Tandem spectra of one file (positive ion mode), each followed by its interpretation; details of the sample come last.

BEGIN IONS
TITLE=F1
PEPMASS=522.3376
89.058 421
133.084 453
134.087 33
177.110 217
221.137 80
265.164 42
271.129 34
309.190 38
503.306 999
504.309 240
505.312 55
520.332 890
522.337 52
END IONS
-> [M+NH4]+ of C22H46O12, probably undecaethylene glycol, OCCOCCOCCOCCOCCOCCOCCOCCOCCOCCOCCO. The selected precursor is its M+2 isotope peak. tR 183 s.

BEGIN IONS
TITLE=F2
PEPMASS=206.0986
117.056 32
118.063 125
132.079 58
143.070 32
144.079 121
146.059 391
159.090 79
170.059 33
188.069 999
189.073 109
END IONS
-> [M+H]+ of C11H12N2O2, probably Tryptophan, NC(Cc1c[nH]c2ccccc12)C(=O)O. Class: Indoles and derivatives. The selected precursor is its M+1 isotope peak. tR 144 s.

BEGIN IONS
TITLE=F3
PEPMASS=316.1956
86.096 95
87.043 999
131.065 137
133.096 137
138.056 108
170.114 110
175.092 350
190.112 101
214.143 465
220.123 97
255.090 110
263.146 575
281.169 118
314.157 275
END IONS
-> Fragments with one fitting formula: 87.043 C4H7O2+, 86.096 C5H12N+. tR 151 s.

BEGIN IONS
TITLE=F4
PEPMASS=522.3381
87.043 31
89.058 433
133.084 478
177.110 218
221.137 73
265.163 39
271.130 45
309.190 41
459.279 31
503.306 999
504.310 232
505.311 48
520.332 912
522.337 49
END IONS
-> [M+NH4]+ of C22H46O12, probably undecaethylene glycol, OCCOCCOCCOCCOCCOCCOCCOCCOCCOCCOCCO. The selected precursor is its M+2 isotope peak. tR 181 s.

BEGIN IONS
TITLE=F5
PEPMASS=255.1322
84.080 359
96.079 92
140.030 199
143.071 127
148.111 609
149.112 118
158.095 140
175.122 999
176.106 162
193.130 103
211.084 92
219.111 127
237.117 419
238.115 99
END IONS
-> Likely pyrraline, NC(CCCCn1c(C=O)ccc1CO)C(=O)O or a close isomer (C12H18N2O4, [M+H]+). tR 140 s.
Fragment ions: m/z 219.111 C12H15N2O2+ loss of 2 H2O; m/z 193.130 C11H17N2O+ loss of CH2O3; m/z 176.106 C11H14NO+ loss of CH5NO3; m/z 175.122 C11H15N2+ loss of CH4O4; m/z 158.095 C11H12N+ loss of CH7NO4; m/z 148.111 C10H14N+; m/z 96.079 C6H10N+; m/z 84.080 C5H10N+
Structure candidates for C12H18N2O4 [M+H]+, most likely first: 45% pyrraline, NC(CCCCn1c(C=O)ccc1CO)C(=O)O; 55% not listed

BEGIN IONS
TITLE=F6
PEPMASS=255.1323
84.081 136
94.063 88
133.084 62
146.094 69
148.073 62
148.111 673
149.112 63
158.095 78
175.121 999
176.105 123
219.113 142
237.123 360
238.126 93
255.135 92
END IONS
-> Likely pyrraline, NC(CCCCn1c(C=O)ccc1CO)C(=O)O or a close isomer (C12H18N2O4, [M+H]+). tR 140 s.
Fragment ions: m/z 237.123 C12H17N2O3+ loss of H2O; m/z 176.105 C11H14NO+ loss of CH5NO3; m/z 175.121 C11H15N2+ loss of CH4O4; m/z 158.095 C11H12N+ loss of CH7NO4; m/z 148.111 C10H14N+; m/z 148.073 C9H10NO+; m/z 146.094 C10H12N+; m/z 133.084 C6H13O3+; m/z 94.063 C6H8N+; m/z 84.081 C5H10N+
Structure candidates for C12H18N2O4 [M+H]+, most likely first: 34% pyrraline, NC(CCCCn1c(C=O)ccc1CO)C(=O)O; 4% NC(CCCCc1cc(CO)[nH]c1C=O)C(=O)O; 62% not listed

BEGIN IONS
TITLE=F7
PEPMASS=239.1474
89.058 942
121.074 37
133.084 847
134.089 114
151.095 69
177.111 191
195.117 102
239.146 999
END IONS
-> [M+H]+ of C10H22O6; a weak lead is pentaethylene glycol, OCCOCCOCCOCCOCCO or something close to it. tR 147 s.
Fragment ions: m/z 239.146 precursor; m/z 177.111 C8H17O4+ loss of C2H6O2; m/z 151.095 C6H15O4+ loss of C4H8O2; m/z 133.084 C6H13O3+; m/z 89.058 C4H9O2+
Structure candidates for C10H22O6 [M+H]+, most likely first: 45% pentaethylene glycol, OCCOCCOCCOCCOCCO; 55% not listed

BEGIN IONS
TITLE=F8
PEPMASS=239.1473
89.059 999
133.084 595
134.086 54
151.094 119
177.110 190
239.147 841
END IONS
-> Likely pentaethylene glycol, OCCOCCOCCOCCOCCO or a close isomer (C10H22O6, [M+H]+). Class: Organooxygen compounds. tR 149 s.
Fragment ions: m/z 239.147 precursor; m/z 177.110 C8H17O4+ loss of C2H6O2; m/z 151.094 C6H15O4+ loss of C4H8O2; m/z 133.084 C6H13O3+; m/z 89.059 C4H9O2+
Structure candidates for C10H22O6 [M+H]+, most likely first: 44% pentaethylene glycol, OCCOCCOCCOCCOCCO; 56% not listed

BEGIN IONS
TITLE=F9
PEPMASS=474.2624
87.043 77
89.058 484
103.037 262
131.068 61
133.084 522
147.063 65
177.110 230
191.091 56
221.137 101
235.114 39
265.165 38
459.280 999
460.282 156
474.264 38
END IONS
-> Fragments with one fitting formula: 103.037 C4H7O3+, 89.058 C4H9O2+, 87.043 C4H7O2+. Commonly read as 89.058 (polyethylene glycol unit), though other structures fit. tR 180 s.

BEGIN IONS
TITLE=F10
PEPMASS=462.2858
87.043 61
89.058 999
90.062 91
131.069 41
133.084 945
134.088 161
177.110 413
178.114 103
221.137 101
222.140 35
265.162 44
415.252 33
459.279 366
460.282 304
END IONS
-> Ion formula probably C19H44NO11+. This scan alone may not settle the call. tR 177 s.
Fragment ions: m/z 221.137 C10H21O5+; m/z 177.110 C8H17O4+; m/z 133.084 C6H13O3+; m/z 131.069 C6H11O3+; m/z 89.058 C4H9O2+; m/z 87.043 C4H7O2+
Structure candidates for C19H40O11 [M+NH4]+, most likely first: 18% OCCOCCOCCOCCOCCOCCOCCOCCOCCOCO; 82% not listed

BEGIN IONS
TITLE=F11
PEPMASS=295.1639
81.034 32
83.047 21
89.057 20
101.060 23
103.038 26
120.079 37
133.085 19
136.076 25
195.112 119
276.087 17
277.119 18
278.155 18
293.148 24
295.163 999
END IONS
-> Likely H-Tyr-Leu-OH, CC(C)CC(NC(=O)C(N)Cc1ccc(O)cc1)C(=O)O or a close isomer (C15H22N2O4, [M+H]+). This scan alone may not settle the call. tR 159 s.
Fragment ions: m/z 295.163 precursor; m/z 195.112 C10H15N2O2+; m/z 136.076 C8H10NO+; m/z 120.079 C8H10N+; m/z 103.038 C4H7O3+; m/z 101.060 C5H9O2+; m/z 83.047 C5H7O+; m/z 81.034 C5H5O+
Structure candidates for C15H22N2O4 [M+H]+, most likely first: 29% H-Tyr-Leu-OH, CC(C)CC(NC(=O)C(N)Cc1ccc(O)cc1)C(=O)O; 7% H-Tyr-Ile-OH, CCC(C)C(NC(=O)C(N)Cc1ccc(O)cc1)C(=O)O; 64% not listed

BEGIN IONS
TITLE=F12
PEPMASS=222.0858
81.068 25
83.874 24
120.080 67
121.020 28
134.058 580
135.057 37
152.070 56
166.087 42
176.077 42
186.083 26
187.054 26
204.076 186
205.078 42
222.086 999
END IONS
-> Ion formula probably C10H12N3O3+. tR 144 s.
Fragment ions: m/z 222.086 precursor; m/z 204.076 C10H10N3O2+ loss of H2O; m/z 152.070 C8H10NO2+ loss of C2H2N2O; m/z 134.058 C8H8NO+ loss of C2H4N2O2; m/z 120.080 C8H10N+; m/z 81.068 C6H9+

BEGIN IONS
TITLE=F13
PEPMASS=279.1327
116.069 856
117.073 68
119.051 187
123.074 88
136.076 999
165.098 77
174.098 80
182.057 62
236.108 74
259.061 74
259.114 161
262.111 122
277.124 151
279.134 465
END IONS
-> [M+H]+ of C14H18N2O4; a weak lead is tyrosyl-proline, NC(Cc1ccc(O)cc1)C(=O)N1CCCC1C(=O)O or something close to it. Class: Carboxylic acids and derivatives. tR 142 s.
Fragment ions: m/z 279.134 precursor; m/z 136.076 C8H10NO+; m/z 123.074 C3H11N2O3+; m/z 116.069 C5H10NO2+
Structure candidates for C14H18N2O4 [M+H]+, most likely first: 23% tyrosyl-proline, NC(Cc1ccc(O)cc1)C(=O)N1CCCC1C(=O)O; 77% not listed

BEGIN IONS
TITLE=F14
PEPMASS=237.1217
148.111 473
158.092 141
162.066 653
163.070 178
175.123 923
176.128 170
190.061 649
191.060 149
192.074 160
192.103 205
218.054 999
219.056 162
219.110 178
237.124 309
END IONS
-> Ion formula probably C12H17N2O3+. Another ion of the same compound would help confirm this. tR 141 s.
Fragment ions: m/z 237.124 precursor; m/z 219.110 C12H15N2O2+ loss of H2O; m/z 175.123 C11H15N2+ loss of CH2O3; m/z 148.111 C10H14N+ loss of C2H3NO3

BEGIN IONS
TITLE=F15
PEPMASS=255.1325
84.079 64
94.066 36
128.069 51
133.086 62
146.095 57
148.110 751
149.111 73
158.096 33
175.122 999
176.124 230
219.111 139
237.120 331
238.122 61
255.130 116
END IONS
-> [M+H]+ of C12H18N2O4; a weak lead is pyrraline, NC(CCCCn1c(C=O)ccc1CO)C(=O)O or something close to it. Class: Carboxylic acids and derivatives. tR 141 s.
Fragment ions: m/z 255.130 precursor; m/z 237.120 C12H17N2O3+ loss of H2O; m/z 219.111 C12H15N2O2+ loss of 2 H2O; m/z 175.122 C11H15N2+ loss of CH4O4; m/z 148.110 C10H14N+; m/z 146.095 C10H12N+; m/z 133.086 C6H13O3+; m/z 128.069 C6H10NO2+; m/z 84.079 C5H10N+
Structure candidates for C12H18N2O4 [M+H]+, most likely first: 32% pyrraline, NC(CCCCn1c(C=O)ccc1CO)C(=O)O; 3% NCCCCC(C(=O)O)n1c(C=O)ccc1CO (in silico); 65% not listed

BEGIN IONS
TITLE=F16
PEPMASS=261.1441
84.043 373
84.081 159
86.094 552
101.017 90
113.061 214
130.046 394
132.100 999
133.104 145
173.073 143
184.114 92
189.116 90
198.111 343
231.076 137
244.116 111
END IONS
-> Losses from the precursor: NH3 to 244.116, C5H7NO3 to 132.100. Fragments with one fitting formula: 86.094 C5H12N+, 84.081 C5H10N+. Commonly read as 86.094 (leucine or isoleucine immonium), 84.081 (lysine or pipecolate immonium), though other structures fit. tR 143 s.

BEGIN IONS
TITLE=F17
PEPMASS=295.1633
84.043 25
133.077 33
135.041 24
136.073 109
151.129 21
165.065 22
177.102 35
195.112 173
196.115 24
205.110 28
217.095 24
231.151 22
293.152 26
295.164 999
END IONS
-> Ion formula probably C15H23N2O4+. This scan alone may not settle the call. tR 160 s.
Fragment ions: m/z 295.164 precursor; m/z 217.095 C12H13N2O2+ loss of C3H10O2; m/z 195.112 C10H15N2O2+; m/z 177.102 C10H13N2O+; m/z 165.065 C8H9N2O2+; m/z 136.073 C8H10NO+; m/z 84.043 C4H6NO+
Structure candidates for C15H22N2O4 [M+H]+, most likely first: 18% H-Tyr-Leu-OH, CC(C)CC(NC(=O)C(N)Cc1ccc(O)cc1)C(=O)O; 4% H-Tyr-Ile-OH, CCC(C)C(NC(=O)C(N)Cc1ccc(O)cc1)C(=O)O; 78% not listed

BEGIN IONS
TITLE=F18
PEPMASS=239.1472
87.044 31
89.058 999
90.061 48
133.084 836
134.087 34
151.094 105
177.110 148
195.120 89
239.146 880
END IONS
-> Likely pentaethylene glycol, OCCOCCOCCOCCOCCO or a close isomer (C10H22O6, [M+H]+). Class: Organooxygen compounds. tR 148 s.
Fragment ions: m/z 239.146 precursor; m/z 195.120 C8H19O5+ loss of C2H4O; m/z 177.110 C8H17O4+ loss of C2H6O2; m/z 133.084 C6H13O3+; m/z 89.058 C4H9O2+
Structure candidates for C10H22O6 [M+H]+, most likely first: 45% pentaethylene glycol, OCCOCCOCCOCCOCCO; 55% not listed

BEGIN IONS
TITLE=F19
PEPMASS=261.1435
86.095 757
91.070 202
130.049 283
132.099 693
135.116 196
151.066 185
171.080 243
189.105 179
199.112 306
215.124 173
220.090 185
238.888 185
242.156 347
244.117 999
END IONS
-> Losses from the precursor: NH3 to 244.117, C5H7NO3 to 132.099. Fragments with one fitting formula: 86.095 C5H12N+. Commonly read as 86.095 (leucine or isoleucine immonium), though other structures fit. tR 145 s.

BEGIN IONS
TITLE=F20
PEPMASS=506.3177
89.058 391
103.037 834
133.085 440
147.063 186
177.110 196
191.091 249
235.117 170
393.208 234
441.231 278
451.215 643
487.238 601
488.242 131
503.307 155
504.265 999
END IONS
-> C21H48NO12+; most likely C21H44O12 as [M+NH4]+. No structure assigned. Much of the strong signal is not assigned to this ion. tR 181 s.

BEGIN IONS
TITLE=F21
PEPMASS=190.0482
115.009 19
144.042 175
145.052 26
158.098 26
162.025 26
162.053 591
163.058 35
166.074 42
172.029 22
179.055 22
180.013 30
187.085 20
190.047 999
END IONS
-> Tentatively Kynurenic acid, O=C(O)c1cc(=O)c2ccccc2[nH]1 (C10H7NO3, [M+H]+). This scan alone may not settle the call. tR 150 s.
Fragment ions: m/z 190.047 precursor; m/z 162.053 C9H8NO2+ loss of CO; m/z 144.042 C9H6NO+ loss of CH2O2
Structure candidates for C10H7NO3 [M+H]+, most likely first: 58% Kynurenic acid, O=C(O)c1cc(=O)c2ccccc2[nH]1; 4% 8-hydroxy-2-quinolinecarboxylic acid, O=C(O)c1ccc2cccc(O)c2n1; 38% not listed

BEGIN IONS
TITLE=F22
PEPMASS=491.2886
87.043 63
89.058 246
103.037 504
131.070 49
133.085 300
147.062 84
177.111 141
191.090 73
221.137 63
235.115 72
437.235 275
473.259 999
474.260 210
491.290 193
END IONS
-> Ion formula probably C28H44O5P+. This spectrum alone may not be enough to confirm it. Much of the strong signal is not assigned to this ion. tR 180 s.

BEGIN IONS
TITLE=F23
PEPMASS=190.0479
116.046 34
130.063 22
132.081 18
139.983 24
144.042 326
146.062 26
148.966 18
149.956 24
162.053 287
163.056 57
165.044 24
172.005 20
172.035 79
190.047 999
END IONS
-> Ion formula probably C10H8NO3+. This scan alone may not settle the call. tR 152 s.
Fragment ions: m/z 190.047 precursor; m/z 162.053 C9H8NO2+ loss of CO; m/z 144.042 C9H6NO+ loss of CH2O2
Structure candidates for C10H7NO3 [M+H]+, most likely first: 36% Kynurenic acid, O=C(O)c1cc(=O)c2ccccc2[nH]1; 7% 8-hydroxy-2-quinolinecarboxylic acid, O=C(O)c1ccc2cccc(O)c2n1; 57% not listed

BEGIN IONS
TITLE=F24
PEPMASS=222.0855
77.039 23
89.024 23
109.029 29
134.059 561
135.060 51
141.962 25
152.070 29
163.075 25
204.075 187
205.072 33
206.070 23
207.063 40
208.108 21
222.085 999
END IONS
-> Ion formula C10H12N3O3+; adduct and structure open. This scan alone may not settle the call. tR 147 s.
Fragment ions: m/z 222.085 precursor; m/z 204.075 C10H10N3O2+ loss of H2O; m/z 152.070 C8H10NO2+ loss of C2H2N2O; m/z 134.059 C8H8NO+ loss of C2H4N2O2; m/z 109.029 C6H5O2+; m/z 89.024 C3H5O3+; m/z 77.039 C6H5+
Structure candidates for C10H11N3O3 [M+H]+, most likely first: 14% phorbatopsin B, NC1=NC(=O)C(C(O)c2ccc(O)cc2)N1; 3% CN1C(=Cc2ccc(CO)o2)C(=O)N=C1N (in silico); 83% not listed

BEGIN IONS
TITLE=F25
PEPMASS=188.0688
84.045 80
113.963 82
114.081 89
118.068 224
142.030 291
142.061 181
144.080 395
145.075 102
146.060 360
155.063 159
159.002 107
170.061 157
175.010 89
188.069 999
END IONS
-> Ion formula probably C11H10NO2+. tR 140 s.

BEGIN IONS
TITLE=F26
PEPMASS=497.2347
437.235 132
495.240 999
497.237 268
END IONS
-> Ion formula probably C20H42KO11+. Another ion of the same compound would help confirm this. Much of the strong signal is not assigned to this ion. tR 178 s.

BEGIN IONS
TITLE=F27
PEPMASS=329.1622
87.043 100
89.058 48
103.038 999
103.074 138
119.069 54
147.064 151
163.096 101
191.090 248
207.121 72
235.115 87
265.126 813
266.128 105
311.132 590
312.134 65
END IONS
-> Fragments with one fitting formula: 119.069 C5H11O3+, 103.038 C4H7O3+, 87.043 C4H7O2+. tR 158 s.

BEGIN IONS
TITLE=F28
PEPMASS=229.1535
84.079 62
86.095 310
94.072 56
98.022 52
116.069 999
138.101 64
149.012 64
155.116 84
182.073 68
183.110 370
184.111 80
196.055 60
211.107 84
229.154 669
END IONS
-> C11H21N2O3+; most likely C11H20N2O3 as [M+H]+. No structure assigned. Class: Carboxylic acids and derivatives. tR 144 s.
Fragment ions: m/z 229.154 precursor; m/z 183.110 C9H15N2O2+ loss of C2H6O; m/z 155.116 C8H15N2O+ loss of C3H6O2; m/z 116.069 C5H10NO2+; m/z 98.022 C4H4NO2+; m/z 86.095 C5H12N+; m/z 84.079 C5H10N+

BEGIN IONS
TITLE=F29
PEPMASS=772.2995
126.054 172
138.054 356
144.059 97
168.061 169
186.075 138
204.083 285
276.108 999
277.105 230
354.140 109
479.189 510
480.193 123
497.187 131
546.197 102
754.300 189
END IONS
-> Ion formula probably C30H50N3O20+. tR 135 s.
Fragment ions: m/z 479.189 C17H35O15+; m/z 277.105 C15H17O5+; m/z 186.075 C8H12NO4+; m/z 138.054 C7H8NO2+; m/z 126.054 C6H8NO2+
Structure candidates for C30H49N3O20 [M+H]+, most likely first: 22% CC(=O)NC1C(OC2C(CO)OC(O)C(NC(C)=O)C2OC(C)C(=O)O)OC(CO)C(OC2OC(CO)C(O)C(OC(C)C(=O)O)C2NC(C)=O)C1O; 78% not listed

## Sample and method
Source: Homo sapiens
Acquired on: maXis
Study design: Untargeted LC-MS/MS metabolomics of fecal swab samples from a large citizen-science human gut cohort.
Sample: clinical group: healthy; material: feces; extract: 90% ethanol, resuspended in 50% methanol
Data set: AmericanGut3K dataset
